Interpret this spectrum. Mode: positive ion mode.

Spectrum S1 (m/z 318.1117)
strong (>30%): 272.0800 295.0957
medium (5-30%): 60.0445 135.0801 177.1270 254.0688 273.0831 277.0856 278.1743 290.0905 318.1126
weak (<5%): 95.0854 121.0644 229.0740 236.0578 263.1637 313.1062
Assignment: Small ions: 135.0801 C9H11O+, 60.0445 C2H6NO+. No formula scored well. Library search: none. It comes off at 7.1 min.

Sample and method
Species: Alternaria
MS platform: Q Exactive
Preparation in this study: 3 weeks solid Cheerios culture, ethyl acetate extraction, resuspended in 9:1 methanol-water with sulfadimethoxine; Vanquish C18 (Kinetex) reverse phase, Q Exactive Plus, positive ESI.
Material: fungal culture extract
Extract: ethyl acetate
Time: 3 weeks
Method: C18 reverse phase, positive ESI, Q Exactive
Project: Chemical and Genetic Fungal Diversity
Accession: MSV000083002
